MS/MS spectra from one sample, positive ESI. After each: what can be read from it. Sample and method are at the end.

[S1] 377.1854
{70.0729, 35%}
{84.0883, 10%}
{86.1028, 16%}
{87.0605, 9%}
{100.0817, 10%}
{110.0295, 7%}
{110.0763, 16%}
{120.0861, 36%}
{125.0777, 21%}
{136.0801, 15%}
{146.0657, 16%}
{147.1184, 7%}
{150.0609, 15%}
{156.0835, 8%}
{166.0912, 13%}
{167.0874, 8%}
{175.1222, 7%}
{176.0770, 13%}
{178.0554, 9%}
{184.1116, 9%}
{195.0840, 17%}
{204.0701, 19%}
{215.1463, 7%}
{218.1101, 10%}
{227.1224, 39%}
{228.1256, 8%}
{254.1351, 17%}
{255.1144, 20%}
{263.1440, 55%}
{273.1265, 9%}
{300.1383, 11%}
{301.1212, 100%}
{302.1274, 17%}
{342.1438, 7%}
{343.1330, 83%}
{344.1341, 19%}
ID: Best ion formula, uncertain: C18H25N4O5+. This scan alone may not settle the call. Elutes at 179 s.

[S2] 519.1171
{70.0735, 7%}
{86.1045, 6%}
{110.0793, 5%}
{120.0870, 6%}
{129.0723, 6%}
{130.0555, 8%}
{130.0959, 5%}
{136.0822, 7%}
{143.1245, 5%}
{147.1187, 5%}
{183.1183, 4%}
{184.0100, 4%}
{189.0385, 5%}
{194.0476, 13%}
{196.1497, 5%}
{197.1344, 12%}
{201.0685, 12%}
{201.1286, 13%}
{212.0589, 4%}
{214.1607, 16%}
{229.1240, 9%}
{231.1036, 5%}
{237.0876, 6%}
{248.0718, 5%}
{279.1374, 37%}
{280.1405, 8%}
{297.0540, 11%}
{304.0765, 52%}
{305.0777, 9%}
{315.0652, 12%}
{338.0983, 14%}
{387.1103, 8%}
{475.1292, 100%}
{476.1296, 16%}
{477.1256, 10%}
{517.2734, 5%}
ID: Reads as iron adduct ion (FeC18H29N3O11+). This scan alone may not settle the call. Estimated probability 0.68. Elutes at 197 s.

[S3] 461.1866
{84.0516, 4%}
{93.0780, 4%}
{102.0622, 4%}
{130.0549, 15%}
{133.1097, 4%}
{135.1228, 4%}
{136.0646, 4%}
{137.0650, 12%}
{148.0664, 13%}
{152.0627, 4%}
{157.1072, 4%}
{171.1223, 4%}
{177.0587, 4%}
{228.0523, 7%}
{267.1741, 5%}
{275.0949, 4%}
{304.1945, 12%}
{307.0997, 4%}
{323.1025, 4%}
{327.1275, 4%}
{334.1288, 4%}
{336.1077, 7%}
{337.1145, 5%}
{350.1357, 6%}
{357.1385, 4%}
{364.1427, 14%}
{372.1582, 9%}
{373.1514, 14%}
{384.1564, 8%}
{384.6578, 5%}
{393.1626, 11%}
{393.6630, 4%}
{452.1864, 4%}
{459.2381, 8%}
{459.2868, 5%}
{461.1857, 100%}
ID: Candidate ion formulas, none certain: C22H29N4O5S+ (score 0.08, explains 80%). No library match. Elutes at 269 s.

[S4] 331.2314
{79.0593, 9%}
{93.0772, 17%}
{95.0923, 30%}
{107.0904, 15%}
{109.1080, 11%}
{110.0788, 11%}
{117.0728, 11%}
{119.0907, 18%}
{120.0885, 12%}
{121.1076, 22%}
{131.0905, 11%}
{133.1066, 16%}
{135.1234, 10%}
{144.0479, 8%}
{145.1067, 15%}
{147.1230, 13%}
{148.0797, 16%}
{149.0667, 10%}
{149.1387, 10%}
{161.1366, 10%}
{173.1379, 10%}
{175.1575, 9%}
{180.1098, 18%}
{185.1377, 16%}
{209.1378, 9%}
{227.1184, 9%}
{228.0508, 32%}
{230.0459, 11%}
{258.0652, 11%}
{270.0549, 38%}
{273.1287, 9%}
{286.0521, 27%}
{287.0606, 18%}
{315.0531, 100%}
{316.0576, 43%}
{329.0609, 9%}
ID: Best ion formula, uncertain: C21H31O3+. This scan alone may not settle the call. Some main peaks are unassigned, so the spectrum may be mixed. Elutes at 282 s.

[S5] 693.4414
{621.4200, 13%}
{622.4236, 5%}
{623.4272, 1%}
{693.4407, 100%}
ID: Ion C33H66NaO13+, likely [M+Na]+ of C33H66O13; structure open. Another ion of the same compound would help confirm this. Estimated probability 0.82. Elutes at 357 s.

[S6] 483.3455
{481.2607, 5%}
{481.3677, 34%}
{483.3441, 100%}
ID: Best ion formula, uncertain: C29H48NaO4+. Another ion of the same compound would help confirm this. Elutes at 508 s.

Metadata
Organism or sample type: Mus musculus
Instrument: impact
Study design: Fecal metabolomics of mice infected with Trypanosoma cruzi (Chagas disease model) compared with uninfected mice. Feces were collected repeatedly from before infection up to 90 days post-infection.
Method: LC-MS C18 positive ESI, maXis Impact
Extract: 50% methanol
Treatment: Trypanosoma cruzi infection (CL+Luc)
Material: feces
Latitude and longitude as deposited: 32.84 N, 117.26 W
Health: Chagas disease (infected)
Time: day 7 post-infection
Infection phase: post
